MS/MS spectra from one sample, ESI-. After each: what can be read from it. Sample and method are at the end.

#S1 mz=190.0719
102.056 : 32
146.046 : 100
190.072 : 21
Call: Fragment formulas: 146.046 C5H8NO4-, 102.056 C4H8NO2-. [M-H]- of C7H13NO5; best candidate, uncertain: N-lactoylthreonine, CC(O)C(=O)NC(C(=O)O)C(C)O. Class: Carboxylic acids and derivatives. Confidence 0.66.
Ranked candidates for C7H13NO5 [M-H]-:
  N-lactoylthreonine, CC(O)C(=O)NC(C(=O)O)C(C)O 0.66
  other 0.34

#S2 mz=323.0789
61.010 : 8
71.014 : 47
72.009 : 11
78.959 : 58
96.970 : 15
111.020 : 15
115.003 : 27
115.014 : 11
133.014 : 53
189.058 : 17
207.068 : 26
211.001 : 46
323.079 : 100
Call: Low-mass fragments fit 115.003 C4H3O4-, 111.020 C4H3N2O2-, 71.014 C3H3O2-.

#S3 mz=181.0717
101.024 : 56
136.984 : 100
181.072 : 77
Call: Ion formula C6H13O6-; adduct and structure open. A better scan would help confirm this.

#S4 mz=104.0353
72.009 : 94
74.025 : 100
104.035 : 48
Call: Precursor loses CH2O to 74.025, CH4O to 72.009. Main product ions: 74.025 C2H4NO2-, 72.009 C2H2NO2-. [M-H]- of C3H7NO3, probably SERINE, NC(CO)C(=O)O. Class: Carboxylic acids and derivatives. Confidence 0.89.
Ranked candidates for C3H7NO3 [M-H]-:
  SERINE, NC(CO)C(=O)O 0.89
  other 0.11

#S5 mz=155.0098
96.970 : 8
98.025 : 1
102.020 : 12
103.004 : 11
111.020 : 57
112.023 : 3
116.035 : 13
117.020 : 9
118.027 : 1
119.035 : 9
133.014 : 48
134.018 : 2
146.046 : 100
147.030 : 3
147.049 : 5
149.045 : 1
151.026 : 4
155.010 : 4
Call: Precursor loses CO2 to 111.020. C5H3N2O4-; most likely C5H4N2O4 as [M-H]-. No structure assigned. Much of the strong signal is not assigned to this ion.

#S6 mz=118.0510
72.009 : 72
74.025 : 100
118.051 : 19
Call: Precursor loses C2H6O to 72.009. Main product ions: 74.025 C2H4NO2-, 72.009 C2H2NO2-. Tentatively threonine, CC(O)C(N)C(=O)O or a related isomer (C4H9NO3, [M-H]-). Class: Carboxylic acids and derivatives. Confidence 0.63.
Ranked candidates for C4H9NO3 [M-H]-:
  threonine, CC(O)C(N)C(=O)O 0.47
  other 0.53

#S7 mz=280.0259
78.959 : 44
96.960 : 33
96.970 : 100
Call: Likely inorganic or metal-containing ion. Confidence 0.80.

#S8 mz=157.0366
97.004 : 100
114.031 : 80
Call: Precursor loses HNCO to 114.031. Peaks explained: 114.031 C3H4N3O2-, 97.004 C3HN2O2-. [M-H]- of C4H6N4O3: Allantoin, NC(=O)NC1N=C(O)N=C1O. Class: Azoles. Confidence 0.96.
Ranked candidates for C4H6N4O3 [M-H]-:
  Allantoin, NC(=O)NC1N=C(O)N=C1O 0.96
  other 0.04

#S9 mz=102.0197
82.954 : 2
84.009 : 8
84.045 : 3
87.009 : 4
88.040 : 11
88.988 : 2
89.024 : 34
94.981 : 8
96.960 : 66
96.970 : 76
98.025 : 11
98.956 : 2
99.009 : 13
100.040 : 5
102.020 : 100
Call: Precursor loses H2O to 84.009. Tentative composition C3H4NO3-. Much of the strong signal is not assigned to this ion.

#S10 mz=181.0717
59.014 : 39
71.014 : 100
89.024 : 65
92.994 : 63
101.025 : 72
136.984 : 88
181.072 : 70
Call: Main product ions: 101.025 C4H5O3-, 89.024 C3H5O3-, 71.014 C3H3O2-, 59.014 C2H3O2-. Likely Mannitol, OCC(O)C(O)C(O)C(O)CO or a close isomer (C6H14O6, [M-H]-). Class: Organooxygen compounds. Confidence 0.86.
Ranked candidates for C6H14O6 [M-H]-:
  Mannitol, OCC(O)C(O)C(O)C(O)CO 0.86
  other 0.14

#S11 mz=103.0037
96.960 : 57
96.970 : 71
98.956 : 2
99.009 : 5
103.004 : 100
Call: Tentative composition C3H3O4-. May be an in-source fragment. Much of the strong signal is not assigned to this ion.

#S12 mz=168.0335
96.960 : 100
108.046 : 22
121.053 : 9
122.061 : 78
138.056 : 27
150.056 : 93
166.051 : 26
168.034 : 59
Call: Tentative composition C4H10NO4S-. Another ion of the same compound would help confirm this. Much of the strong signal is not assigned to this ion.

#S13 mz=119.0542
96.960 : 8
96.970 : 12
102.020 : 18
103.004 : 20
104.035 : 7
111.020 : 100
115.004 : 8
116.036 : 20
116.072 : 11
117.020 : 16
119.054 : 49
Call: Ion formula C4H8NO3-; adduct and structure open. What was isolated is the M+1 isotope of that ion.

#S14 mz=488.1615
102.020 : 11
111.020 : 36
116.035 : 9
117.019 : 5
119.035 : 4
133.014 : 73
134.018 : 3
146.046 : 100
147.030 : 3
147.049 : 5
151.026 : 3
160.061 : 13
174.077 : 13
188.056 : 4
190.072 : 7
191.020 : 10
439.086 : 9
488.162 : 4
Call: Low-mass fragments fit 174.077 C7H12NO4-, 146.046 C5H8NO4-, 111.020 C4H3N2O2-.

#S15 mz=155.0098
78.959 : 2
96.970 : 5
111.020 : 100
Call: Precursor loses CO2 to 111.020. [M-H]- of C5H4N2O4; best candidate, uncertain: Orotic acid, O=C(O)c1cc(O)nc(O)n1. Confidence 0.51.
Ranked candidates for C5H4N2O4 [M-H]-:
  Orotic acid, O=C(O)c1cc(O)nc(O)n1 0.51
  other 0.49

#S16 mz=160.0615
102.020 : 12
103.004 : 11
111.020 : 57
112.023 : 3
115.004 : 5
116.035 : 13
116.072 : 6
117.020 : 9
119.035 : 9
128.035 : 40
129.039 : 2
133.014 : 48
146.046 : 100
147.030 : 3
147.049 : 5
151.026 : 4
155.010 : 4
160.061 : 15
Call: Precursor loses CH4O to 128.035. Main product ions: 146.046 C5H8NO4-, 128.035 C5H6NO3-, 117.020 C4H5O4-, 116.035 C4H6NO3-, 103.004 C3H3O4-, 102.020 C3H4NO3-. C6H10NO4-; most likely C6H11NO4 as [M-H]-. No structure assigned. Confidence 0.75.
Ranked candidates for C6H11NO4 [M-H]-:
  Glutamic acid gamma methyl ester, COC(=O)CCC(N)C(=O)O 0.10
  methyl glutamate, COC(=O)C(N)CCC(=O)O 0.05
  other 0.85

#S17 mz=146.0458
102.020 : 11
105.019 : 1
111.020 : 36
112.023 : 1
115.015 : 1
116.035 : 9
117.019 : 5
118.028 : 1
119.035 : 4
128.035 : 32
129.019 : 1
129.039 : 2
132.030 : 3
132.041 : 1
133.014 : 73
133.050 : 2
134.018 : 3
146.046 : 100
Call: Precursor loses H2O to 128.035, CH2O to 116.035. Fragments: 128.035 C5H6NO3-, 117.019 C4H5O4-, 116.035 C4H6NO3-, 102.020 C3H4NO3-. Ion formula C5H8NO4-; adduct and structure open. May be an in-source fragment.

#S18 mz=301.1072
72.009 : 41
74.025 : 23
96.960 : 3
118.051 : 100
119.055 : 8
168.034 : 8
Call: Low-mass fragments fit 118.051 C4H8NO3-, 74.025 C2H4NO2-, 72.009 C2H2NO2-. Candidate ion formulas, none certain: C9H21N2O7S- 0.09.

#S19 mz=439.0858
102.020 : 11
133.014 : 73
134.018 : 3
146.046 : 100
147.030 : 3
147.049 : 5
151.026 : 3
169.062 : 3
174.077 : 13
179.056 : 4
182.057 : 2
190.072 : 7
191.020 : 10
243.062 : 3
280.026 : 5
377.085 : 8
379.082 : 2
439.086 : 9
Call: Low-mass fragments fit 174.077 C7H12NO4-, 146.046 C5H8NO4-, 102.020 C3H4NO3-.

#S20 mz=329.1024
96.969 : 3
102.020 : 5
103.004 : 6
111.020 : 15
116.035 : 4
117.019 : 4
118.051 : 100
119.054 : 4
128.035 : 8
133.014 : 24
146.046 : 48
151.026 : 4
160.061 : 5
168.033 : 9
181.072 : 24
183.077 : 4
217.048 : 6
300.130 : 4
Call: Low-mass fragments fit 146.046 C5H8NO4-, 118.051 C4H8NO3-, 111.020 C4H3N2O2-. Candidate ion formulas, none certain: C10H21N2O8S- 0.31.

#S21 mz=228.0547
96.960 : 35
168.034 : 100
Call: Precursor loses C2H4O2 to 168.034. Fragment formulas: 168.034 C4H10NO4S-, 96.960 HO4S-. Ion formula C6H14NO6S-; adduct and structure open. Class: Organic sulfuric acids and derivatives. Confidence 1.00.

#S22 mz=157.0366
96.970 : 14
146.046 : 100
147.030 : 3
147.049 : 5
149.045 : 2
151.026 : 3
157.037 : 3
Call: Ion formula C4H5N4O3-; adduct and structure open. A better scan would help confirm this. Much of the strong signal is not assigned to this ion.

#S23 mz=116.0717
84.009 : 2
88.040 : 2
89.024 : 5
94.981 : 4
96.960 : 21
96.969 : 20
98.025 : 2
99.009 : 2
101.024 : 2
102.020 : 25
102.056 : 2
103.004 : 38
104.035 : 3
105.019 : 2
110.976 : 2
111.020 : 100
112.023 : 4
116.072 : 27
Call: Tentative composition C5H10NO2-. May be an in-source fragment. Much of the strong signal is not assigned to this ion.

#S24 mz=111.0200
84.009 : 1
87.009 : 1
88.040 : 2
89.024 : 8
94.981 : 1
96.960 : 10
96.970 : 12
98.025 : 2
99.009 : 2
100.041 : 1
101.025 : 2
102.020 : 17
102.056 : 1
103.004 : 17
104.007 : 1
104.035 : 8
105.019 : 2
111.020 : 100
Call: Tentative composition C4H3N2O2-.

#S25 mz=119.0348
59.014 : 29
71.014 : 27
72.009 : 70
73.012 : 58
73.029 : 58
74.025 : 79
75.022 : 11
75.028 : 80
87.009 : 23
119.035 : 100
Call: Precursor loses CH4O to 87.009, CH2O2 to 73.029, C2H4O2 to 59.014. Main product ions: 87.009 C3H3O3-, 73.029 C3H5O2-, 71.014 C3H3O2-, 59.014 C2H3O2-. Ion formula C4H7O4-; adduct and structure open. Much of the strong signal is not assigned to this ion.
